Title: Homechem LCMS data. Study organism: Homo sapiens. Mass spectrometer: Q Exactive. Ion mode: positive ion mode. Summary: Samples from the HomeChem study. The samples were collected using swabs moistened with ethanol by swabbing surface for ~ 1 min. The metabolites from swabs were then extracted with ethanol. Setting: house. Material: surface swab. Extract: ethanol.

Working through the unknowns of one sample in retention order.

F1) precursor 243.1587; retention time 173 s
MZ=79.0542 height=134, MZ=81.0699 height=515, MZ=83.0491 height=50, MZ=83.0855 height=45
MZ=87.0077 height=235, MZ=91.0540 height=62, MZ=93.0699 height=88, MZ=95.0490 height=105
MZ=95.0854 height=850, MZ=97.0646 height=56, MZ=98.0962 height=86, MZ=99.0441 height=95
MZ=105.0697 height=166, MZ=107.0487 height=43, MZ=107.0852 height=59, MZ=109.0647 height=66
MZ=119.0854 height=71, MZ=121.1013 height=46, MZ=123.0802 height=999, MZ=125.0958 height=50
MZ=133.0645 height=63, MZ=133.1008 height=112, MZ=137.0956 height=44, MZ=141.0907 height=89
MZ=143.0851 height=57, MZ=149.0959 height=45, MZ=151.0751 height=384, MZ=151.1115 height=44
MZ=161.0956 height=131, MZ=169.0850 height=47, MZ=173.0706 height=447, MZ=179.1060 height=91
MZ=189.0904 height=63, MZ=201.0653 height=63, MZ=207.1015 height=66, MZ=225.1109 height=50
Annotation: Likely formula C13H22O4 ([M+H]+, ion C13H23O4+).
Annotated peaks: 79.0542 C6H7+ (loss of C7H16O4); 81.0699 C6H9+ (loss of C7H14O4); 83.0491 C5H7O+ (loss of C8H16O3); 83.0855 C6H11+ (loss of C7H12O4); 87.0077 C3H3O3+ (loss of C10H20O); 91.0540 C7H7+ (loss of C6H16O4); 93.0699 C7H9+ (loss of C6H14O4); 95.0490 C6H7O+ (loss of C7H16O3); 95.0854 C7H11+ (loss of C6H12O4); 97.0646 C6H9O+ (loss of C7H14O3); 99.0441 C5H7O2+ (loss of C8H16O2); 105.0697 C8H9+ (loss of C5H14O4); 107.0487 C7H7O+ (loss of C6H16O3); 107.0852 C8H11+ (loss of C5H12O4); 109.0647 C7H9O+ (loss of C6H14O3); 119.0854 C9H11+ (loss of C4H12O4); 121.1013 C9H13+ (loss of C4H10O4); 123.0802 C8H11O+ (loss of C5H12O3); 133.0645 C9H9O+ (loss of C4H14O3); 133.1008 C10H13+ (loss of C3H10O4); 137.0956 C9H13O+ (loss of C4H10O3); 141.0907 C8H13O2+ (loss of C5H10O2); 143.0851 C11H11+ (loss of C2H12O4); 149.0959 C10H13O+ (loss of C3H10O3); 151.1115 C10H15O+ (loss of C3H8O3); 161.0956 C11H13O+ (loss of C2H10O3); 169.0850 C9H13O3+ (loss of C4H10O); 179.1060 C11H15O2+ (loss of C2H8O2)

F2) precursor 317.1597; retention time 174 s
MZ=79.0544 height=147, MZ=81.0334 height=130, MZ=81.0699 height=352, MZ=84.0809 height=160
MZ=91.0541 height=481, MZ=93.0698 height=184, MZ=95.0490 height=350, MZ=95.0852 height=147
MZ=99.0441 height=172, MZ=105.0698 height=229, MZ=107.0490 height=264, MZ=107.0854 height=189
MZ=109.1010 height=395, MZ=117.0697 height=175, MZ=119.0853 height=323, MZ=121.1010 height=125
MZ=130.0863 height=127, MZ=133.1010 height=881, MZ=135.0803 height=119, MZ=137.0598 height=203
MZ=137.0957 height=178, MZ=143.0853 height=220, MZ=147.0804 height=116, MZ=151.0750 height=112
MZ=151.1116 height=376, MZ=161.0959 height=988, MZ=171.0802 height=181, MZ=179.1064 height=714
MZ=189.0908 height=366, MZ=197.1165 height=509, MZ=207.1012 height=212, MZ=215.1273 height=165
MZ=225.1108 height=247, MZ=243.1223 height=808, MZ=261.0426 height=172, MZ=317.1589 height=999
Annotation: Mass differences fit C6H12O6 to 137.0957. Fragments with one fitting formula: 151.1116 C10H15O+, 133.1010 C10H13+, 130.0863 C6H12NO2+, 121.1010 C9H13+, 119.0853 C9H11+, 117.0697 C9H9+, 109.1010 C8H13+, 107.0854 C8H11+, 107.0490 C7H7O+, 105.0698 C8H9+, 99.0441 C5H7O2+, 95.0852 C7H11+, 95.0490 C6H7O+, 93.0698 C7H9+, 91.0541 C7H7+, 84.0809 C5H10N+, 81.0699 C6H9+, 81.0334 C5H5O+, 79.0544 C6H7+. Commonly read as 91.0541 (benzyl or tropylium), 84.0809 (lysine or pipecolate immonium), though other structures fit. Formula: undetermined. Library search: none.

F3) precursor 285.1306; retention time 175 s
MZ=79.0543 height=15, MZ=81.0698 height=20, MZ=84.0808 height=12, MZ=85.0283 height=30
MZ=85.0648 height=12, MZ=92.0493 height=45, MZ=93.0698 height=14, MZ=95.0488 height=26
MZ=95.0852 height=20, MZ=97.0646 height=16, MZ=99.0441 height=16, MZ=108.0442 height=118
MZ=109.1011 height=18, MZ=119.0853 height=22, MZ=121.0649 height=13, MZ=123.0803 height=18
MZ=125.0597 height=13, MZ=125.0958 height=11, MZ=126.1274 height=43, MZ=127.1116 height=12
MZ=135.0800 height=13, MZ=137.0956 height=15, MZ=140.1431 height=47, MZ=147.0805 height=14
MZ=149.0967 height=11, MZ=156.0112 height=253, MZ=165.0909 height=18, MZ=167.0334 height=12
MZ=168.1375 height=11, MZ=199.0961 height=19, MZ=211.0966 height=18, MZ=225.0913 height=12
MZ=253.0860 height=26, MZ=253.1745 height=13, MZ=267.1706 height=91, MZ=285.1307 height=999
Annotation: Ion formula probably C12H22NaO6+. This ion alone may not settle the call.
